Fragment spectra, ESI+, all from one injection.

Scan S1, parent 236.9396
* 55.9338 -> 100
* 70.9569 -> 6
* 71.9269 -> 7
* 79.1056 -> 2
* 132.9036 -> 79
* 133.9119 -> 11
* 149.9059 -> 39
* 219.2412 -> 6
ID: Likely inorganic or metal-containing ion. Estimated probability 0.80. Eluted at 0.8 min.

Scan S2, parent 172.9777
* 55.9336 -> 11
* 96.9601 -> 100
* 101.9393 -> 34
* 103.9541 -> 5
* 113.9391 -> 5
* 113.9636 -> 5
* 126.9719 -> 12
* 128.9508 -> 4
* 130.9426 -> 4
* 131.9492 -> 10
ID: Likely inorganic or metal-containing ion. Estimated probability 0.80. Eluted at 0.8 min.

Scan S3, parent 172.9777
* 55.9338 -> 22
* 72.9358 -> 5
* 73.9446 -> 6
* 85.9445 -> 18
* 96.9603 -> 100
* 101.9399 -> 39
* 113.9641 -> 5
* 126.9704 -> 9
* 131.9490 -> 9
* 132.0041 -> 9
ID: Likely inorganic or metal-containing ion. Estimated probability 0.80. Eluted at 0.8 min.

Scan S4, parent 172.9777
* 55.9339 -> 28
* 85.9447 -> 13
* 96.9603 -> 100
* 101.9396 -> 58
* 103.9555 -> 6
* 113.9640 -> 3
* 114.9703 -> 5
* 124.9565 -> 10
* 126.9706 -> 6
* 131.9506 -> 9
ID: Likely inorganic or metal-containing ion. Estimated probability 0.80. Eluted at 0.9 min.

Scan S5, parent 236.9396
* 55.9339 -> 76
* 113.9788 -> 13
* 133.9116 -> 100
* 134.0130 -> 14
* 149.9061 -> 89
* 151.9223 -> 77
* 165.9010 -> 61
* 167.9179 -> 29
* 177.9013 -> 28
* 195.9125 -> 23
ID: Likely inorganic or metal-containing ion. Estimated probability 0.80. Eluted at 0.8 min.

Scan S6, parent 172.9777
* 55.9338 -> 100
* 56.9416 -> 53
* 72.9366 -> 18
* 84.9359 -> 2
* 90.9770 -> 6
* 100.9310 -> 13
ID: Likely inorganic or metal-containing ion. Estimated probability 0.80. Eluted at 0.8 min.

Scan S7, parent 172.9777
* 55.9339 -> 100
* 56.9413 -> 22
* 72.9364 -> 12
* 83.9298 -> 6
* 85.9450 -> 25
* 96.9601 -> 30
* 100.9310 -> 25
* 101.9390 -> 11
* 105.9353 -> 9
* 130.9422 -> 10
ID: Likely inorganic or metal-containing ion. Estimated probability 0.80. Eluted at 0.9 min.

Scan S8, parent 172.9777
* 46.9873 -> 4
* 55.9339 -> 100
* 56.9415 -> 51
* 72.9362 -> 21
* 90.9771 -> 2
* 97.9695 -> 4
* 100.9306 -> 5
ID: Likely inorganic or metal-containing ion. Estimated probability 0.80. Eluted at 0.8 min.

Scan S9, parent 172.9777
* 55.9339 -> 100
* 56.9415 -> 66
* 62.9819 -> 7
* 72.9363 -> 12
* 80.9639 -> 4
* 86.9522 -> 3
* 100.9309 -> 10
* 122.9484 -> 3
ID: Likely inorganic or metal-containing ion. Estimated probability 0.80. Eluted at 0.8 min.

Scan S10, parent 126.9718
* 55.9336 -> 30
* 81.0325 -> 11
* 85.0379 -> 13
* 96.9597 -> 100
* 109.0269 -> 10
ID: Likely inorganic or metal-containing ion. Estimated probability 0.80. Eluted at 0.8 min.

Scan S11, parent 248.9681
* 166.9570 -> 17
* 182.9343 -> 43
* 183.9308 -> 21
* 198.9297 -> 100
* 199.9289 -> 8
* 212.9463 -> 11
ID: Likely inorganic or metal-containing ion. Estimated probability 0.80. Eluted at 0.8 min.

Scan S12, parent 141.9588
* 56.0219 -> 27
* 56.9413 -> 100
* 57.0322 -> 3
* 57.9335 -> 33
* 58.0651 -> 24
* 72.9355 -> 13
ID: Likely inorganic or metal-containing ion. This scan alone may not settle the call. Estimated probability 0.76. Eluted at 0.8 min.

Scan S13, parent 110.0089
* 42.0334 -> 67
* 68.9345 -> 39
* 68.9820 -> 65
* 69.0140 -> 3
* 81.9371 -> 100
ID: Likely inorganic or metal-containing ion. Estimated probability 0.80. Eluted at 0.9 min.

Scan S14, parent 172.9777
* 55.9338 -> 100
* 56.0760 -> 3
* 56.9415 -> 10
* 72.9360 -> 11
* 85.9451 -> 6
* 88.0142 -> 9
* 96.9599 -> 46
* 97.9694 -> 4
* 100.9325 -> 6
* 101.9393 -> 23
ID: Likely inorganic or metal-containing ion. Estimated probability 0.80. Eluted at 0.8 min.

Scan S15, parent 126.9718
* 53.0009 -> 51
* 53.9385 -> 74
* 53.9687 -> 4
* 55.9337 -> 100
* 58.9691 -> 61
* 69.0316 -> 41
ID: Tentative composition C3H5Cl2O+. This scan alone may not settle the call. Some main peaks are unassigned, so the spectrum may be mixed. Eluted at 0.8 min.

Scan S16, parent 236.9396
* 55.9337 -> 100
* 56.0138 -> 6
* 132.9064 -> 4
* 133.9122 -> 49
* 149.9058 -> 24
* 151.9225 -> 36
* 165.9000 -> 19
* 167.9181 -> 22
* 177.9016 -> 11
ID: Likely inorganic or metal-containing ion. Estimated probability 0.80. Eluted at 0.8 min.

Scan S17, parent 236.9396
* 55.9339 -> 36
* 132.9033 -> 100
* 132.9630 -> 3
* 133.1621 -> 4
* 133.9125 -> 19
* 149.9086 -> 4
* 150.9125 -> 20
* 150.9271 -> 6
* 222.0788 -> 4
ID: Likely inorganic or metal-containing ion. Estimated probability 0.80. Eluted at 0.8 min.

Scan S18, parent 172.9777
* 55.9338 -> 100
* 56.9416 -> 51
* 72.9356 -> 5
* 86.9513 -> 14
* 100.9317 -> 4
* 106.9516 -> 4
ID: Likely inorganic or metal-containing ion. Estimated probability 0.80. Eluted at 0.9 min.

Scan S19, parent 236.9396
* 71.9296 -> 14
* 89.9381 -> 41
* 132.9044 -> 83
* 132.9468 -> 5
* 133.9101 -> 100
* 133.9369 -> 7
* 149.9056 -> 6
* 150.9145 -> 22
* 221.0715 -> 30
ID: Likely inorganic or metal-containing ion. Estimated probability 0.65. Eluted at 0.9 min.

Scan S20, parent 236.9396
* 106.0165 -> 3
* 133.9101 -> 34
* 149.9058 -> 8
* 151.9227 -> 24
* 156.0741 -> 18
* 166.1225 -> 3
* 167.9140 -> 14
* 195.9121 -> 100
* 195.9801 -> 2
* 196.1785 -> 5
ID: Likely inorganic or metal-containing ion. Estimated probability 0.80. Eluted at 0.8 min.

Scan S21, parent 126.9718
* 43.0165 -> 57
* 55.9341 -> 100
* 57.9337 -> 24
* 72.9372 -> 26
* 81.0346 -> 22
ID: Tentative composition C3H5Cl2O+. Some main peaks are unassigned, so the spectrum may be mixed. Eluted at 0.8 min.

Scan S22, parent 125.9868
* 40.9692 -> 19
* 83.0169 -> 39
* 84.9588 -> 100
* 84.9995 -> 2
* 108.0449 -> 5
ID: Likely inorganic or metal-containing ion. This scan alone may not settle the call. Estimated probability 0.73. Eluted at 0.8 min.

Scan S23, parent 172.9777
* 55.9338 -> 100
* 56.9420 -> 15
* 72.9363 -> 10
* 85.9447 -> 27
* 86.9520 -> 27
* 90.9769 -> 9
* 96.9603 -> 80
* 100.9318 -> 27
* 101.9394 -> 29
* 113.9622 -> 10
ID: Likely inorganic or metal-containing ion. Estimated probability 0.80. Eluted at 0.8 min.

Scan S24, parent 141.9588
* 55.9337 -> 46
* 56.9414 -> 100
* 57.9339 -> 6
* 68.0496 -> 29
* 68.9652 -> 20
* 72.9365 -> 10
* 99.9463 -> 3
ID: Likely inorganic or metal-containing ion. Estimated probability 0.80. Eluted at 0.9 min.

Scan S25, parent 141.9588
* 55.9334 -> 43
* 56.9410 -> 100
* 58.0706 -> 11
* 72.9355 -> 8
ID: Likely inorganic or metal-containing ion. Estimated probability 0.80. Eluted at 0.8 min.

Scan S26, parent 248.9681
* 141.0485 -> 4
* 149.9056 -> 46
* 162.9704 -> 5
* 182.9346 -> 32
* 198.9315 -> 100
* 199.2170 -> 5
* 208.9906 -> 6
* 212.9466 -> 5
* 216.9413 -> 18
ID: Likely inorganic or metal-containing ion. Estimated probability 0.80. Eluted at 0.8 min.

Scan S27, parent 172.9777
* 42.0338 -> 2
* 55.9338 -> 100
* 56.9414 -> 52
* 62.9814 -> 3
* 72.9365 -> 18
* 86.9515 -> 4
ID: Likely inorganic or metal-containing ion. Estimated probability 0.80. Eluted at 0.9 min.

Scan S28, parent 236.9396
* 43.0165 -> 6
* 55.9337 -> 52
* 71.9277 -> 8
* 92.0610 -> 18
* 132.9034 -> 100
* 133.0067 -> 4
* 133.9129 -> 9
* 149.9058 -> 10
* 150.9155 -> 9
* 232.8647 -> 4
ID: Likely inorganic or metal-containing ion. Estimated probability 0.80. Eluted at 0.8 min.

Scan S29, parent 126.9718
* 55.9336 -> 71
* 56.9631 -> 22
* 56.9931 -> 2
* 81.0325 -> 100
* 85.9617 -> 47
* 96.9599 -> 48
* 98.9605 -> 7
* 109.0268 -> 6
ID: Likely inorganic or metal-containing ion. Estimated probability 0.80. Eluted at 0.8 min.

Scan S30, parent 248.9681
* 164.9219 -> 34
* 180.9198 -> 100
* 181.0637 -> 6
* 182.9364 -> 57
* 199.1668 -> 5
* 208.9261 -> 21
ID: Likely inorganic or metal-containing ion. Estimated probability 0.80. Eluted at 0.8 min.

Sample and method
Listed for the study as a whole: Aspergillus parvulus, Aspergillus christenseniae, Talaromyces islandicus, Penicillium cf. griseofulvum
Instrument: 6545 Q-TOF LC/MS
Title: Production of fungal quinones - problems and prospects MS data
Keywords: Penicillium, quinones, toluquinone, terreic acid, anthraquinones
